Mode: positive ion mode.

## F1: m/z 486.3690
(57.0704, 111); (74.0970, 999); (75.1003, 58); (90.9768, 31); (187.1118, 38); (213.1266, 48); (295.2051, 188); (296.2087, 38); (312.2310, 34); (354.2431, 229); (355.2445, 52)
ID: Fragments with one fitting formula: 74.0970 C4H12N+, 57.0704 C4H9+. Formula candidates: C29H48N3O3+ 0.34. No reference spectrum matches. Retention 427 s.

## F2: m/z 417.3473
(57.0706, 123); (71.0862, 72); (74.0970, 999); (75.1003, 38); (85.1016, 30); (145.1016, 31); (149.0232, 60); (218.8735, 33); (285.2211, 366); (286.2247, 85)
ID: Formula candidates: C26H45N2O2+ 0.69. If right, neutral C26H44N2O2, [M+H]+. Assuming C26H45N2O2+: assigned ions: 285.2211 C20H29O+, 74.0970 C4H12N+, 71.0862 C5H11+, 57.0706 C4H9+. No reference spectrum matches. Retention 428 s.

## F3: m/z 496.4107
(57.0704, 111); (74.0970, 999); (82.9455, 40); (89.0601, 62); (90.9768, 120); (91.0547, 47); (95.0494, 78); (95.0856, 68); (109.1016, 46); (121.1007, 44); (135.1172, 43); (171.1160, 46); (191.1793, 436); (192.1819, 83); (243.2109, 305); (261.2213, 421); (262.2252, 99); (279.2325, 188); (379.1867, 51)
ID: Formula candidates: C28H54N3O4+ 0.75. If right, neutral C28H53N3O4, [M+H]+. Assuming C28H54N3O4+: fragment formulas: 279.2325 C18H31O2+, 261.2213 C18H29O+, 243.2109 C18H27+, 191.1793 C14H23+, 135.1172 C10H15+, 109.1016 C8H13+, 95.0856 C7H11+, 95.0494 C6H7O+, 91.0547 C7H7+, 74.0970 C4H12N+, 57.0704 C4H9+. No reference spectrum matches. Retention 430 s.

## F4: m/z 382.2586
(57.0704, 47) "C4H9+"; (74.0970, 386); (81.0702, 53) "C6H9+"; (95.0860, 62) "C7H11+"; (109.1015, 250) "C8H13+"; (121.1011, 53); (123.1169, 284) "C9H15+"; (124.1202, 36); (133.1012, 76); (143.0848, 35); (147.1165, 103) "C11H15+"; (159.1168, 120) "C12H15+"; (163.1117, 30); (173.1315, 71); (179.1056, 35); (193.1226, 121) "C12H17O2+"; (199.1476, 45) "C15H19+"; (211.1475, 41); (217.1212, 47); (220.2007, 51); (225.1632, 47); (255.2103, 71) "C19H27+"; (267.2113, 97) "C20H27+"; (285.2198, 59); (301.2159, 999) "C20H29O2+"; (302.2193, 283); (313.2163, 60); (331.2249, 75)
ID: Tentative composition C21H36NO5+. Retention 436 s.

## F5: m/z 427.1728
(57.0705, 95) "C4H9+"; (74.0970, 999); (81.0703, 63) "C6H9+"; (90.9769, 47); (93.0702, 59) "C7H9+"; (95.0857, 80) "C7H11+"; (105.0700, 60) "C8H9+"; (107.0853, 210) "C8H11+"; (121.1009, 59); (131.0847, 146); (145.0648, 598) "C10H9O+"; (147.0795, 59); (155.0844, 48); (217.7886, 190); (217.8153, 160); (239.1790, 94) "C18H23+"; (267.1730, 194) "C17H24NaO+"; (285.1846, 152) "C19H25O2+"; (295.1690, 734) "C20H23O2+"; (296.1715, 182); (303.3331, 121); (313.1774, 59) "C18H26NaO3+"; (315.0233, 53)
ID: Tentative composition C22H28NaO7+. Another ion of the same compound would help confirm this. Retention 441 s.

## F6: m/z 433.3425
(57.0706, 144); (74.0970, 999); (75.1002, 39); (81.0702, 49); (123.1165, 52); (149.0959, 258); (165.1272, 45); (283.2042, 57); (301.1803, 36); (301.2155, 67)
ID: Formula candidates: C26H45N2O3+ 0.66. If right, neutral C26H44N2O3, [M+H]+. Assuming C26H45N2O3+: fragment formulas: 165.1272 C11H17O+, 149.0959 C10H13O+, 123.1165 C9H15+, 81.0702 C6H9+, 74.0970 C4H12N+, 57.0706 C4H9+. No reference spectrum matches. Retention 441 s.

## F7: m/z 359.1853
(57.0704, 105) "C4H9+"; (74.0970, 999); (75.0444, 181) "C3H7O2+"; (81.0703, 127) "C6H9+"; (93.0705, 83) "C7H9+"; (95.0861, 110) "C7H11+"; (107.0857, 272) "C8H11+"; (109.1015, 104) "C8H13+"; (121.1011, 171); (147.0797, 108); (147.1170, 110) "C11H15+"; (149.0966, 558) "C10H13O+"; (175.1116, 93) "C12H15O+"; (179.0702, 329) "C10H11O3+"; (181.1216, 127) "C11H17O2+"; (183.1164, 88) "C14H15+"; (197.0960, 129) "C14H13O+"; (201.0913, 156) "C13H13O2+"; (211.1105, 193); (213.1263, 114); (224.1179, 87); (225.1268, 88) "C16H17O+"; (225.1635, 194) "C17H21+"; (227.1059, 98); (253.1587, 330) "C18H21O+"; (255.1731, 116); (257.1141, 106); (265.1582, 90) "C19H21O+"; (267.1384, 291) "C18H19O2+"; (281.1535, 130) "C19H21O2+"; (299.1643, 568) "C19H23O3+"; (300.1667, 144); (300.2027, 102); (301.1779, 388); (313.1795, 107) "C20H25O3+"; (343.1862, 145)
ID: Tentative composition C21H27O5+. Retention 443 s.

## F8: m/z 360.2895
(57.0706, 88) "C4H9+"; (69.0704, 44) "C5H9+"; (74.0970, 999) "C4H12N+"; (75.0446, 264) "C3H7O2+"; (75.1002, 46); (95.0859, 32); (107.0858, 218) "C8H11+"; (121.0286, 187) "C7H5O2+"; (145.0646, 69) "C10H9O+"; (147.0439, 129) "C9H7O2+"; (161.0961, 41) "C11H13O+"; (163.0750, 38); (171.0806, 114) "C12H11O+"; (179.0702, 453); (180.0748, 48); (187.0753, 65) "C12H11O2+"; (187.1114, 31); (211.1114, 45); (213.0908, 37); (225.1272, 63); (226.1338, 37); (227.1419, 49); (267.1738, 54); (269.1537, 83); (285.1846, 47); (301.1796, 73); (329.1744, 65)
ID: Tentative composition C23H38NO2+. Retention 446 s.

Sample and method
Source given for the study: environmental samples
Mass spectrometer: Q Exactive HF
Preparation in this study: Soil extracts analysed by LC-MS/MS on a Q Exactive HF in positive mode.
Material: forest soil
Method: positive mode LC-MS/MS, Q Exactive HF
Setting: forest
Dataset: Tuebingen Forest Soil Meta-Metabolome
